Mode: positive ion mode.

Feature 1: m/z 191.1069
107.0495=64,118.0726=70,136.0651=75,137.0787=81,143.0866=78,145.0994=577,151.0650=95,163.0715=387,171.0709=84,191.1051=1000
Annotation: Tentative composition C12H15O2+. RT 3.5 min.

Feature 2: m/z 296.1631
83.0840=122,110.0606=114 = C6H8NO+,124.0762=1000 = C7H10NO+,125.0824=822,126.0897=390,136.0751=89 = C8H10NO+,211.1209=146,225.1366=124,285.1587=177,296.1632=956 = C19H22NO2+ (precursor)
Annotation: Tentative composition C19H22NO2+. This scan alone may not settle the call. Estimated probability 0.76. RT 3.5 min.

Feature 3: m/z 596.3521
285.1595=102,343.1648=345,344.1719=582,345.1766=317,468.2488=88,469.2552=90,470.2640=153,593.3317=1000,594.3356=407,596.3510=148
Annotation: Tentative composition C33H47N4O6+. What was isolated is the M+1 isotope of that ion. Estimated probability 0.57. RT 3.5 min.

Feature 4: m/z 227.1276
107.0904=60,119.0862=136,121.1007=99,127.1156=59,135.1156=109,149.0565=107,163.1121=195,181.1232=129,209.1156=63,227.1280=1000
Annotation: Composition C12H19O4+; not identified further. RT 3.5 min.

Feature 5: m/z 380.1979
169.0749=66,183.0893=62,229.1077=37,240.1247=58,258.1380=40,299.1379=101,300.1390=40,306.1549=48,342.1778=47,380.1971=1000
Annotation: No formula scored well. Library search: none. RT 3.5 min.

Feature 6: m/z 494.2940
227.1287=14,338.1116=14,372.2020=15,396.3256=518 = C27H42NO+ loss of H2O4S,397.3292=135,398.3284=23,414.3352=913 = C27H44NO2+ loss of SO3,415.3377=163,416.3454=19,494.2924=1000 = C27H44NO5S+ (precursor)
Annotation: C27H44NO5S+; most likely C27H43NO5S as [M+H]+. No structure assigned. Estimated probability 0.81. RT 3.6 min.

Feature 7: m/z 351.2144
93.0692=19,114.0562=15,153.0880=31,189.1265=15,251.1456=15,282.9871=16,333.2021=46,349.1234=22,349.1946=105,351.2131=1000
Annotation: Tentative composition C18H32NaO5+. This scan alone may not settle the call. RT 3.6 min.

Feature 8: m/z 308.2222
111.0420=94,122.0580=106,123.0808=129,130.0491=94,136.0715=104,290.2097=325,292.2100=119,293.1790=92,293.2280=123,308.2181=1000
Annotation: Low-mass fragments fit 130.0491 C5H8NO3+, 123.0808 C8H11O+. No formula scored well. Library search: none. RT 3.6 min.

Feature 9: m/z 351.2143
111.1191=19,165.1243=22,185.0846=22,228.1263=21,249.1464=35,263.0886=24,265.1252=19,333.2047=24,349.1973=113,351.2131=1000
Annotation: Tentative composition C18H32NaO5+. This scan alone may not settle the call. RT 3.6 min.

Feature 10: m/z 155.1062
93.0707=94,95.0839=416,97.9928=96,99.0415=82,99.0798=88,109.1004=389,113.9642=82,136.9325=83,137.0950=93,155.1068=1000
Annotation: Composition C9H15O2+; not identified further. RT 3.6 min.

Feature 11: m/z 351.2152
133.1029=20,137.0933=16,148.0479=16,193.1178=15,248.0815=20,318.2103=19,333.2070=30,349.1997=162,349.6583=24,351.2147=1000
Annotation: Tentative composition C20H31O5+. This scan alone may not settle the call. RT 3.6 min.

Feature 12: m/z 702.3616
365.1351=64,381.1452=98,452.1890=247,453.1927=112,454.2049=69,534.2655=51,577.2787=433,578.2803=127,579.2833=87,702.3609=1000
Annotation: No formula scored well. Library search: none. RT 3.7 min.

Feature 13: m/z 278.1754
86.0957=245 = C5H12N+,95.0827=21,105.0316=52,123.0441=50 = C7H7O2+,144.0890=20,148.0843=25,149.0601=123 = C9H9O2+,168.1367=25,189.0750=39,278.1740=1000 = C16H24NO3+ (precursor)
Annotation: C16H24NO3+; most likely C16H23NO3 as [M+H]+. No structure assigned. Estimated probability 0.77. RT 3.7 min.
Chance of each structure for C16H23NO3 [M+H]+: O=C(CCCCc1ccc(O)c(O)c1)N1CCCCC1 0.22; something else 0.78

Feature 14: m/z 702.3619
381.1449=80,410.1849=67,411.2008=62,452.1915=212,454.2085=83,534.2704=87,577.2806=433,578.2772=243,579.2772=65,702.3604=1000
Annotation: No formula scored well. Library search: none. RT 3.7 min.

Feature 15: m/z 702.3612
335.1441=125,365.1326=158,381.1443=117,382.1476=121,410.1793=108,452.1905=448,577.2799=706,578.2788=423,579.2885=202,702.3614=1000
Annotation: No formula scored well. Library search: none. RT 3.7 min.

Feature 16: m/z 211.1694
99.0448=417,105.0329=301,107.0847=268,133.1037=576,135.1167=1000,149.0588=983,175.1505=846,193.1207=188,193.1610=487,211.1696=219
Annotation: Composition C13H23O2+; not identified further. This scan alone may not settle the call. RT 3.7 min.

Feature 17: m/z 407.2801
197.1314=190 = C15H17+,213.1638=207 = C16H21+,307.2434=296,325.2556=236,335.2343=222,353.2465=1000 = C24H33O2+ loss of 3 H2O,354.2482=210,371.2584=653 = C24H35O3+ loss of 2 H2O,389.2684=860 = C24H37O4+ loss of H2O,407.2776=247 = C24H39O5+ (precursor)
Annotation: Tentatively 3-alpha-7-beta-12-keto, CC(CCC(=O)O)C1CCC2C3C(O)CC4CC(O)CCC4(C)C3CC(=O)C12C (C24H38O5, [M+H]+). Class: Steroids and steroid derivatives. Estimated probability 0.55. RT 3.7 min.
Chance of each structure for C24H38O5 [M+H]+: 3-alpha-7-beta-12-keto, CC(CCC(=O)O)C1CCC2C3C(O)CC4CC(O)CCC4(C)C3CC(=O)C12C 0.55; 3alpha,12beta-Dihydroxy-11-oxo-5beta-cholan-24-oic Acid, CC(CCC(=O)O)C1CCC2C3CCC4CC(O)CCC4(C)C3C(=O)C(O)C12C 0.05; CC(CCC(=O)O)C1CC(=O)C2C3CCC4CC(O)CCC4(C)C3CC(O)C12C 0.04; something else 0.36

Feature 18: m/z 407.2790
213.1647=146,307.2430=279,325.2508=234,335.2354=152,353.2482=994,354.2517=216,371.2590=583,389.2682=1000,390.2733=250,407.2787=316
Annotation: Composition C24H39O5+; not identified further. This scan alone may not settle the call. RT 3.8 min.

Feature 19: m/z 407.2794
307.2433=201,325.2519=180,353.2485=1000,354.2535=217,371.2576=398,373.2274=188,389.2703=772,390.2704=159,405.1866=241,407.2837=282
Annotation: C24H39O5+; most likely C24H38O5 as [M+H]+. No structure assigned. RT 3.8 min.

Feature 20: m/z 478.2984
251.1623=198,364.3018=30,379.3821=31,380.3309=896 = C27H42N+ loss of H2O4S,381.3365=184,382.3410=33,398.3439=270,399.3440=127,476.2450=37,478.2991=1000 = C27H44NO4S+ (precursor)
Annotation: Tentative composition C27H44NO4S+. Estimated probability 0.55. RT 3.8 min.

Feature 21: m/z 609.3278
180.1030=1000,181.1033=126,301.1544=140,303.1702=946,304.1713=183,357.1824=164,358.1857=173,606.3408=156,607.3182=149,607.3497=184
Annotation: C33H45N4O7+; most likely C33H44N4O7 as [M+H]+. No structure assigned. RT 3.8 min.

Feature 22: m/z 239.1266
84.0798=67,105.0322=484,106.0353=72,108.0932=85,123.0817=103,124.0524=72,163.0529=157,163.0755=1000 = C10H11O2+ loss of C3H8O2,164.0747=123,239.1252=92 = C13H19O4+ (precursor)
Annotation: C13H19O4+; most likely C13H18O4 as [M+H]+. No structure assigned. Class: Benzene and substituted derivatives. This scan alone may not settle the call. Estimated probability 0.88. RT 3.8 min.
Chance of each structure for C13H18O4 [M+H]+: 1-(2-hydroxypropoxy)propan-2-yl benzoate, CC(O)COCC(C)OC(=O)c1ccccc1 0.29; 3-(3-hydroxypropoxy)propyl benzoate, O=C(OCCCOCCCO)c1ccccc1 0.10; 2-(2-hydroxypropoxy)propyl benzoate, CC(O)COC(C)COC(=O)c1ccccc1 0.05; 1-(1-hydroxypropan-2-yloxy)propan-2-yl benzoate, CC(CO)OCC(C)OC(=O)c1ccccc1 0.05; 2-(1-hydroxypropan-2-yloxy)propyl benzoate, CC(CO)OC(C)COC(=O)c1ccccc1 0.03; something else 0.48

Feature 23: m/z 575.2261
261.1087=283 = C13H18NaO4+,262.1068=42,323.1276=46 = C20H19O4+,337.1048=1000,338.1094=134,339.1104=70,349.1904=42,365.1354=206 = C20H22NaO5+,366.1429=51,555.2033=38
Annotation: Tentative composition C31H36NaO9+. Estimated probability 0.60. RT 3.8 min.

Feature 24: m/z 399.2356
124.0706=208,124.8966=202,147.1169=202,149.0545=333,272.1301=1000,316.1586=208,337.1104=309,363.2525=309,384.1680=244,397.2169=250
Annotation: Low-mass fragments fit 147.1169 C11H15+. No formula scored well. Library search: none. RT 3.8 min.

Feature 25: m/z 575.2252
261.1092=467 = C13H18NaO4+,262.1134=93,337.0328=13,337.1046=1000 = C18H18NaO5+,337.1640=17,338.1070=221,339.1116=27,365.1425=18,405.2281=15
Annotation: Tentative composition C31H36NaO9+. Estimated probability 0.60. RT 3.9 min.

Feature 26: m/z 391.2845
133.1015=57 = C10H13+,147.1185=52,199.1458=49,207.1380=69 = C13H19O2+,319.2423=70 = C24H31+ loss of H8O4,337.2533=140,355.2627=1000 = C24H35O2+ loss of 2 H2O,356.2662=217,373.2730=276 = C24H37O3+ loss of H2O,374.2765=76
Annotation: [M+H-H2O]+ of C24H40O5; probably cholic acid, CC(CCC(=O)O)C1CCC2C3C(O)CC4CC(O)CCC4(C)C3CC(O)C12C or a near isomer. Class: Steroids and steroid derivatives. Estimated probability 0.76. RT 3.9 min.
Chance of each structure: cholic acid, CC(CCC(=O)O)C1CCC2C3C(O)CC4CC(O)CCC4(C)C3CC(O)C12C as [M+H-H2O]+ 0.36; CC(CCC(=O)O)C1CCC2C3CCC4CC(O)CCC4(C)C34OC4CC12C as [M+H]+ 0.04; 3beta-Hydroxy-11-oxo-5beta-cholan-24-oic Acid, CC(CCC(=O)O)C1CCC2C3CCC4CC(O)CCC4(C)C3C(=O)CC12C as [M+H]+ 0.04; CC(CCC(=O)O)C1CCC2C3C(O)CC4CC(O)CCC4(C)C3C(O)CC12C as [M+H-H2O]+ 0.04; 3alpha,12alpha,15alpha-Trihydroxy-5beta-cholan-24-oic Acid, CC(CCC(=O)O)C1CC(O)C2C3CCC4CC(O)CCC4(C)C3CC(O)C12C as [M+H-H2O]+ 0.04; something else 0.48

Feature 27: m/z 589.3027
299.1381=132 = C17H19N2O3+,333.1831=162 = C23H25O2+,346.1908=292 = C22H24N3O+,348.2058=144 = C22H26N3O+,406.2144=176 = C29H28NO+,421.2365=144,464.2174=487 = C26H30N3O5+,465.2246=469,466.2317=302 = C26H32N3O5+,589.3022=1000 = C33H41N4O6+ (precursor)
Annotation: C33H41N4O6+; most likely C33H40N4O6 as [M+H]+. No structure assigned. Class: Tetrapyrroles and derivatives. Estimated probability 0.85. RT 3.9 min.
Chance of each structure for C33H40N4O6 [M+H]+: CC=C1C(=CC2=NC(=Cc3[nH]c(CC4NC(=O)C(CC)=C4C)c(C)c3CCC(=O)O)C(CCC(=O)O)=C2C)NC(=O)C1C (in silico) 0.13; something else 0.87

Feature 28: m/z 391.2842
145.1015=80 = C11H13+,159.1151=65,189.1649=67,199.1455=97,337.2549=203,355.2632=1000 = C24H35O2+ loss of 2 H2O,356.2647=300,373.2740=406 = C24H37O3+ loss of H2O,389.1980=95,391.2860=117 = C24H39O4+ (precursor)
Annotation: Composition C24H39O4+; not identified further. This scan alone may not settle the call. Estimated probability 0.98. RT 3.9 min.

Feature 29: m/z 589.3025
299.1382=64 = C17H19N2O3+,333.1840=109 = C23H25O2+,346.1930=163 = C24H26O2+•,348.2062=73 = C22H26N3O+,406.2135=88,421.2364=63,464.2184=331,465.2246=261,466.2315=186 = C26H32N3O5+,589.3027=1000 = C33H41N4O6+ (precursor)
Annotation: C33H41N4O6+; most likely C33H40N4O6 as [M+H]+. No structure assigned. Class: Tetrapyrroles and derivatives. Estimated probability 0.86. RT 3.9 min.
Chance of each structure for C33H40N4O6 [M+H]+: CC=C1C(=CC2=NC(=Cc3[nH]c(CC4NC(=O)C(CC)=C4C)c(C)c3CCC(=O)O)C(CCC(=O)O)=C2C)NC(=O)C1C (in silico) 0.13; something else 0.87

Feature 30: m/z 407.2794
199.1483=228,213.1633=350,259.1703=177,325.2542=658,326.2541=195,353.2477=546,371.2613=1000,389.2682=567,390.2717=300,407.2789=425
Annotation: Composition C24H39O5+; not identified further. This scan alone may not settle the call. RT 3.9 min.

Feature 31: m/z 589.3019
299.1387=69 = C17H19N2O3+,333.1823=161 = C21H23N3O+•,346.1915=218,348.2056=98 = C22H26N3O+,392.1971=63,406.2131=94,464.2175=355 = C26H30N3O5+,465.2246=303,466.2299=184,589.3022=1000 = C33H41N4O6+ (precursor)
Annotation: C33H41N4O6+; most likely C33H40N4O6 as [M+H]+. No structure assigned. Estimated probability 0.86. RT 4.0 min.
Chance of each structure for C33H40N4O6 [M+H]+: CC=C1C(=CC2=NC(=Cc3[nH]c(CC4NC(=O)C(CC)=C4C)c(C)c3CCC(=O)O)C(CCC(=O)O)=C2C)NC(=O)C1C (in silico) 0.13; something else 0.87

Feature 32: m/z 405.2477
97.1025=73,125.0962=213 = C8H13O+,171.0994=104,189.1101=256,217.1411=254,227.1254=209,245.1371=438 = C12H21O5+,369.2307=175,387.2360=1000 = C20H35O7+ loss of H2O,388.2419=166
Annotation: Tentative composition C20H37O8+. RT 4.0 min.

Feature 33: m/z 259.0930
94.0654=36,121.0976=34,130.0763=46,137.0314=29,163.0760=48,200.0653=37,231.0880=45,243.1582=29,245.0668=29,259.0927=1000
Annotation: Tentative composition C13H16NaO4+. This scan alone may not settle the call. RT 4.1 min.

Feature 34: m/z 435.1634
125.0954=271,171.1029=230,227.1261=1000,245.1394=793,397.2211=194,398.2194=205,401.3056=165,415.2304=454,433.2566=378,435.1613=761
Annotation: Tentative composition C20H28NaO9+. This scan alone may not settle the call. RT 4.1 min.

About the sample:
Organism: Homo sapiens
Acquired on: maXis
Material: feces
Title: Danone fermentation study
Repository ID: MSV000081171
